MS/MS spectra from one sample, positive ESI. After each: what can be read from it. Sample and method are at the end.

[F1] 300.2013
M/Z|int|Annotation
45.034|1.000|C2H5O+
61.027|0.105|C2H5O2+
89.060|0.864|C4H9O2+ (*CCOCCO)
100.074|0.064|
102.091|0.110|
132.987|0.190|
133.086|0.432|C6H13O3+ (*CCOCCOCCO)
135.842|0.081|
177.110|0.158|
210.184|0.100|
211.081|0.052|
238.181|0.080|
256.935|0.044|
283.174|0.065|C12H27O7+ loss of NH3
ID: Likely Hexaethylene glycol, OCCOCCOCCOCCOCCOCCO (C12H26O7, [M+NH4]+). (p = 0.88).
Possible structures for C12H26O7 [M+NH4]+ (probability): Hexaethylene glycol, OCCOCCOCCOCCOCCOCCO (0.88); none of these (0.12)

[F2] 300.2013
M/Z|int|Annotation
45.034|1.000|C2H5O+
73.040|0.062|
80.949|0.076|
89.059|0.348|C4H9O2+ (*CCOCCO)
133.086|0.428|C6H13O3+ (*CCOCCOCCO)
135.078|0.057|
137.094|0.064|
177.113|0.100|
209.154|0.069|
210.186|0.205|
227.212|0.042|
238.025|0.149|
282.872|0.053|
283.176|0.037|
ID: Likely Hexaethylene glycol, OCCOCCOCCOCCOCCOCCO (C12H26O7, [M+NH4]+). (p = 0.87).
Possible structures for C12H26O7 [M+NH4]+ (probability): Hexaethylene glycol, OCCOCCOCCOCCOCCOCCO (0.87); none of these (0.13)

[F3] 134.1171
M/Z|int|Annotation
45.031|0.014|
64.928|0.296|
77.041|0.076|
79.055|0.046|
86.097|1.000|C5H12N+ loss of CH4O2
107.058|0.072|
107.081|0.034|
134.117|0.108|C6H16NO2+ (precursor)
ID: Ion formula probably C6H16NO2+. This spectrum alone may not be enough to confirm it. (p = 0.82).

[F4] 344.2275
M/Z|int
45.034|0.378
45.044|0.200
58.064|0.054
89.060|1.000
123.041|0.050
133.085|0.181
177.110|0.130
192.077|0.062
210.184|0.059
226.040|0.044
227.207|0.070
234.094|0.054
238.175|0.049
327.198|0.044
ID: Low-mass fragments fit 89.060 C4H9O2+, 58.064 C3H8N+, 45.034 C2H5O+.

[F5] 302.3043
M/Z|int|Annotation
86.990|0.031|
90.060|0.015|
91.064|0.036|
99.979|0.073|
102.089|0.035|
106.086|0.209|C4H12NO2+ loss of C14H28
120.063|0.011|
132.985|0.031|
216.102|0.032|
217.102|0.028|
242.246|0.052|C15H32NO+ loss of C3H8O
249.185|0.027|
284.295|0.039|C18H38NO+ loss of H2O
302.304|1.000|C18H40NO2+ (precursor)
ID: The ion is C18H40NO2+. (p = 0.99).

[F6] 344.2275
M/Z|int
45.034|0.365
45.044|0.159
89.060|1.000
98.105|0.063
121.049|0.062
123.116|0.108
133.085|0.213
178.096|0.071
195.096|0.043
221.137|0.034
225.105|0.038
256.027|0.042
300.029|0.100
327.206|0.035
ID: Low-mass fragments fit 123.116 C9H15+, 89.060 C4H9O2+, 45.034 C2H5O+.

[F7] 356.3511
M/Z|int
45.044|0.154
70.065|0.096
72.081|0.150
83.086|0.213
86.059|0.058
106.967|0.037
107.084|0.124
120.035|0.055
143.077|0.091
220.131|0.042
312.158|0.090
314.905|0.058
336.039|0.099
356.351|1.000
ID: The ion is C22H46NO2+.

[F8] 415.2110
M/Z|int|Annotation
45.033|0.392|C2H5O+
45.044|0.259|
57.034|0.279|C3H5O+
57.061|0.022|
59.059|0.136|
65.037|0.093|
71.084|0.025|
78.975|0.020|
89.056|0.063|
119.086|1.000|C9H11+
120.086|0.045|
135.078|0.289|
276.059|0.177|
341.156|0.080|
ID: C24H31O6+; most likely C24H30O6 as [M+H]+. No structure assigned. (p = 0.72).

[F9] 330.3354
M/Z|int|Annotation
45.041|0.065|
60.044|0.080|C2H6NO+
70.065|0.102|C4H8N+
86.060|0.051|C4H8NO+
88.077|0.028|
102.092|0.038|C5H12NO+
106.086|0.150|C4H12NO2+
112.884|0.030|
113.139|0.016|
257.124|0.049|
269.132|0.075|
312.316|0.032|
313.752|0.021|
330.336|1.000|C20H44NO2+ (precursor)
ID: Ion formula probably C20H44NO2+. (p = 0.79).
Possible structures for C20H40O2 [M+NH4]+ (probability): eicosanoate, CCCCCCCCCCCCCCCCCCCC(=O)O (0.30); ethyl stearate, CCCCCCCCCCCCCCCCCC(=O)OCC (0.03); none of these (0.67)

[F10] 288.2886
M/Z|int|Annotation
43.054|0.146|C3H7+
43.969|0.019|
57.072|0.181|
70.065|0.200|C4H8N+
71.086|0.240|C5H11+
73.028|0.137|C3H5O2+
88.074|0.045|
96.050|0.070|
106.086|0.449|C4H12NO2+ loss of C13H26
113.058|0.041|
197.122|0.069|
212.056|0.046|
270.268|0.142|
288.287|1.000|C17H38NO2+ (precursor)
ID: The ion is C17H38NO2+. (p = 0.97).
Possible structures for C17H34O2 [M+NH4]+ (probability): Methyl hexadecanoate, CCCCCCCCCCCCCCCC(=O)OC (0.30); FA 17:0, CCCCCCCCCCCCCCCCC(=O)O (0.08); none of these (0.62)

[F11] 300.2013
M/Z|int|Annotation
45.035|0.671|
62.059|0.090|
67.056|0.191|
89.060|1.000|C4H9O2+ (*CCOCCO)
114.055|0.063|
125.095|0.034|
133.085|0.249|C6H13O3+ (*CCOCCOCCO)
134.090|0.088|
210.183|0.038|
239.144|0.071|
240.120|0.045|
258.166|0.083|
265.217|0.099|
284.146|0.033|
ID: Likely Hexaethylene glycol, OCCOCCOCCOCCOCCOCCO (C12H26O7, [M+NH4]+). (p = 0.87).
Possible structures for C12H26O7 [M+NH4]+ (probability): Hexaethylene glycol, OCCOCCOCCOCCOCCOCCO (0.87); none of these (0.13)

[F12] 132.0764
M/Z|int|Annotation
43.030|0.257|
44.050|1.000|C2H6N+ loss of C2H4N2O2
57.021|0.012|
62.929|0.266|
70.064|0.022|
86.006|0.035|
87.054|0.045|C3H7N2O+ loss of CH3NO
87.078|0.033|
88.076|0.015|
90.054|0.107|C3H8NO2+ loss of CH2N2
103.955|0.027|
132.075|0.028|C4H10N3O2+ (precursor)
ID: Likely Creatine, CN(CC(=O)O)C(=N)N (C4H9N3O2, [M+H]+). Class: Carboxylic acids and derivatives. (p = 0.88).
Possible structures for C4H9N3O2 [M+H]+ (probability): Creatine, CN(CC(=O)O)C(=N)N (0.88); none of these (0.12)

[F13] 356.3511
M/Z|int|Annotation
45.043|0.024|
70.065|0.101|C4H8N+
72.080|0.130|C4H10N+
73.028|0.157|C3H5O2+
106.084|0.093|
123.117|0.077|C9H15+
133.086|0.059|
177.033|0.026|
190.087|0.027|
236.125|0.063|
285.895|0.047|
312.157|0.047|
312.908|0.047|
356.350|1.000|C22H46NO2+ (precursor)
ID: Ion formula probably C22H46NO2+. (p = 0.81).
Possible structures (probability): dec-9-enyl dodecanoate, C=CCCCCCCCCOC(=O)CCCCCCCCCCC as [M+NH4]+ (0.07); 2-(dimethylamino)ethyl octadecanoate, CCCCCCCCCCCCCCCCCC(=O)OCCN(C)C as [M+H]+ (0.06); 2-methoxy-4,4-dimethyl-2-pentadecylmorpholin-4-ium, CCCCCCCCCCCCCCCC1(OC)C[N+](C)(C)CCO1 as [M]+ (0.05); none of these (0.82)

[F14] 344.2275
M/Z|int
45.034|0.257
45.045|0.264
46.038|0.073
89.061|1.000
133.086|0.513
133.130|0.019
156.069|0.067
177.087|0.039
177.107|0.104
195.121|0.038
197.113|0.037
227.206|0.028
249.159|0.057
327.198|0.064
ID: Low-mass fragments fit 89.061 C4H9O2+, 45.034 C2H5O+.

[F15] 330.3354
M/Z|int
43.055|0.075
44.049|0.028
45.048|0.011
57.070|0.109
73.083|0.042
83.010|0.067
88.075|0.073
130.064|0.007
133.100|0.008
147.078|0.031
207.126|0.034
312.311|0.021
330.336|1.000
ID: Low-mass fragments fit 88.075 C4H10NO+, 57.070 C4H9+, 44.049 C2H6N+, 43.055 C3H7+. Ranked ion formulas (unconfirmed): C20H44NO2+ 0.47.

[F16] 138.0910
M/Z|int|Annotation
41.038|0.056|C3H5+ loss of C5H7NO
42.034|0.041|C2H4N+ loss of C6H8O
43.018|0.045|C2H3O+ loss of C6H9N
77.039|0.041|C6H5+ loss of C2H7NO
80.049|0.034|C5H6N+ loss of C3H6O
81.053|0.013|
82.055|0.011|
94.064|0.050|C6H8N+ loss of C2H4O
95.073|0.103|
96.061|0.013|
108.083|0.038|
110.093|0.026|
121.088|0.239|C8H11N+•
138.091|1.000|C8H12NO+ (precursor)
ID: C8H12NO+; most likely C8H11NO as [M+H]+. No structure assigned. (p = 0.71).
Possible structures (probability): 2,4,6-Trimethylpyridine 1-oxide, Cc1cc(C)[n+]([O-])c(C)c1 as [M+H]+ (0.25); 1-hydroxy-2,4,5-trimethylpyridin-1-ium, Cc1cc(C)[n+](O)cc1C as [M]+ (0.13); 1-hydroxy-2,3,6-trimethylpyridin-1-ium, Cc1ccc(C)[n+](O)c1C as [M]+ (0.09); 1-hydroxy-2,3,4-trimethylpyridin-1-ium, Cc1cc[n+](O)c(C)c1C as [M]+ (0.07); 2,3,5-trimethyl-1-oxidopyridin-1-ium, Cc1cc(C)c(C)[n+]([O-])c1 as [M+H]+ (0.04); none of these (0.42)

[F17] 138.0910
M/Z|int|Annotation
43.019|0.203|
67.054|0.059|C5H7+ loss of C3H5NO
91.056|0.053|
93.068|0.052|
94.064|0.068|C6H8N+ loss of C2H4O
95.073|0.104|
103.053|0.045|
106.066|0.048|
110.098|0.073|
111.053|0.042|
120.079|0.083|
121.063|0.050|
121.088|0.589|C8H11N+•
138.091|1.000|C8H12NO+ (precursor)
ID: Ion formula probably C8H12NO+. This spectrum alone may not be enough to confirm it. (p = 0.76).
Possible structures (probability): 2,4,6-Trimethylpyridine 1-oxide, Cc1cc(C)[n+]([O-])c(C)c1 as [M+H]+ (0.06); 1-hydroxy-3,4,5-trimethylpyridin-1-ium, Cc1c[n+](O)cc(C)c1C as [M]+ (0.05); 1-hydroxy-2,3,6-trimethylpyridin-1-ium, Cc1ccc(C)[n+](O)c1C as [M]+ (0.04); none of these (0.85)

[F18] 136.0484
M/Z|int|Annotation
67.017|1.000|
68.050|0.918|C4H6N+ loss of HN2NaO
109.076|0.452|
109.107|0.041|
119.032|0.440|
119.060|0.489|
ID: [M+Na]+ of C4H7N3O; best candidate, uncertain: Creatinine, CN1CC(=O)NC1=N. Another ion of the same compound would help confirm this. (p = 0.63).

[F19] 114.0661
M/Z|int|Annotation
42.033|0.072|C2H4N+ loss of C2H4N2O
43.029|0.101|
44.050|1.000|C2H6N+ loss of C2H2N2O
114.067|0.269|C4H8N3O+ (precursor)
ID: Likely Creatinine, CN1CC(=O)NC1=N (C4H7N3O, [M+H]+). (p = 0.71).
Possible structures for C4H7N3O [M+H]+ (probability): Creatinine, CN1CC(=O)NC1=N (0.71); none of these (0.29)

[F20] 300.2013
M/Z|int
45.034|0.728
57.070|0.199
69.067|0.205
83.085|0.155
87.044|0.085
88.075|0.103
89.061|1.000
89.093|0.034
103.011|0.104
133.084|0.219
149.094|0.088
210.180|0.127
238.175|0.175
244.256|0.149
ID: The ion is C12H30NO7+.

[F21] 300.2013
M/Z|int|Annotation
45.035|0.730|
64.978|0.099|
67.054|0.068|C5H7+
89.060|1.000|C4H9O2+ (*CCOCCO)
107.071|0.074|C4H11O3+ (*OCCOCCO)
115.062|0.083|
124.080|0.021|
133.085|0.147|C6H13O3+ (*CCOCCOCCO)
210.146|0.018|
210.189|0.016|
237.179|0.041|
251.091|0.012|
282.222|0.054|
282.286|0.031|
ID: Likely Hexaethylene glycol, OCCOCCOCCOCCOCCOCCO (C12H26O7, [M+NH4]+). (p = 0.89).
Possible structures for C12H26O7 [M+NH4]+ (probability): Hexaethylene glycol, OCCOCCOCCOCCOCCOCCO (0.89); none of these (0.11)

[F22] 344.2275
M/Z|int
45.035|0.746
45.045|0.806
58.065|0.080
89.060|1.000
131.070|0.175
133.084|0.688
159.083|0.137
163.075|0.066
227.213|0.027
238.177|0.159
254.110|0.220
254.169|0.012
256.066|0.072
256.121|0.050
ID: The ion is C14H34NO8+. A better scan would help confirm this.

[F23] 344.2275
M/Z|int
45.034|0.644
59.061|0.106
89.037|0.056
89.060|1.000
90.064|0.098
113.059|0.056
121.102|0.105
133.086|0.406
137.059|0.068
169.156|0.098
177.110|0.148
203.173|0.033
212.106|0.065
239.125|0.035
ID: Low-mass fragments fit 89.060 C4H9O2+, 59.061 C2H7N2+, 45.034 C2H5O+. Ranked ion formulas (unconfirmed): C15H30N5O4+ 0.18.

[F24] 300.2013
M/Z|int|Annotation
44.049|0.180|
45.034|1.000|C2H5O+
45.054|0.054|
59.060|0.106|
89.059|0.721|C4H9O2+ (*CCOCCO)
97.066|0.095|
133.084|0.096|
153.128|0.176|
167.142|0.154|C11H19O+ loss of CH11NO6
210.187|0.176|
220.157|0.053|
227.180|0.052|
242.934|0.079|
283.169|0.113|
ID: Likely Hexaethylene glycol, OCCOCCOCCOCCOCCOCCO (C12H26O7, [M+NH4]+). (p = 0.86).
Possible structures for C12H26O7 [M+NH4]+ (probability): Hexaethylene glycol, OCCOCCOCCOCCOCCOCCO (0.86); none of these (0.14)

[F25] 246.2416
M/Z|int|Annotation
42.034|0.205|C2H4N+
43.018|0.185|C2H3O+
44.050|0.104|C2H6N+
70.067|0.058|
80.048|0.056|
85.098|0.016|
88.076|0.341|C4H10NO+ loss of C10H22O
106.086|0.267|C4H12NO2+ loss of C10H20
124.086|0.087|
219.064|0.210|
219.118|0.010|
228.196|0.113|
228.230|0.413|
246.242|1.000|C14H32NO2+ (precursor)
ID: The ion is C14H32NO2+. (p = 0.94).
Possible structures (probability): 2-[decyl(2-hydroxyethyl)amino]ethanol, CCCCCCCCCCN(CCO)CCO as [M+H]+ (0.26); Myristic acid, CCCCCCCCCCCCCC(=O)O as [M+NH4]+ (0.21); none of these (0.53)

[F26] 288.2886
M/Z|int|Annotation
43.018|0.124|C2H3O+
57.070|0.050|C4H9+
59.059|0.052|
71.086|0.330|C5H11+
85.102|0.182|C6H13+
86.057|0.070|
88.076|0.201|C4H10NO+
102.053|0.164|
106.086|0.494|C4H12NO2+ loss of C13H26
123.042|0.028|
158.094|0.037|
163.114|0.094|
235.132|0.072|
288.290|1.000|C17H38NO2+ (precursor)
ID: The ion is C17H38NO2+. (p = 0.99).
Possible structures for C17H34O2 [M+NH4]+ (probability): Methyl hexadecanoate, CCCCCCCCCCCCCCCC(=O)OC (0.30); FA 17:0, CCCCCCCCCCCCCCCCC(=O)O (0.10); none of these (0.60)

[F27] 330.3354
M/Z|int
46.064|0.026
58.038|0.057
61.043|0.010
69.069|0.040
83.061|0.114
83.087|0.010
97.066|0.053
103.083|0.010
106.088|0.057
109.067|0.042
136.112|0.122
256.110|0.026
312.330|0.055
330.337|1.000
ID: The ion is C20H44NO2+.

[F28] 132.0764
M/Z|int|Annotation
43.029|0.200|
44.050|1.000|C2H6N+ loss of C2H4N2O2
62.928|0.292|
88.075|0.027|
90.051|0.043|
103.956|0.046|
115.049|0.032|
ID: [M+H]+ of C4H9N3O2; best candidate, uncertain: Creatine, CN(CC(=O)O)C(=N)N. (p = 0.60).
Possible structures for C4H9N3O2 [M+H]+ (probability): Creatine, CN(CC(=O)O)C(=N)N (0.60); 2-carbamimidamidopropanoic acid, CC(NC(=N)N)C(=O)O (0.04); none of these (0.36)

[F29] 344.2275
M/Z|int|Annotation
45.035|0.813|
87.044|0.109|C4H7O2+
88.075|0.089|
89.060|1.000|C4H9O2+ (*CCOCCO)
123.081|0.174|
133.086|0.564|C6H13O3+ (*CCOCCOCCO)
147.114|0.078|
155.985|0.157|
165.126|0.064|
177.113|0.107|C11H15NO+•
210.183|0.062|C13H24NO+ loss of CH10O7
227.212|0.058|
254.035|0.118|
327.199|0.067|C14H31O8+ loss of NH3
ID: Likely heptaethylene glycol, OCCOCCOCCOCCOCCOCCOCCO (C14H30O8, [M+NH4]+). Class: Organooxygen compounds. (p = 0.87).
Possible structures for C14H30O8 [M+NH4]+ (probability): heptaethylene glycol, OCCOCCOCCOCCOCCOCCOCCO (0.87); none of these (0.13)

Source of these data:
Organism: Homo sapiens
MS platform: 6545 Q-TOF LC/MS
Data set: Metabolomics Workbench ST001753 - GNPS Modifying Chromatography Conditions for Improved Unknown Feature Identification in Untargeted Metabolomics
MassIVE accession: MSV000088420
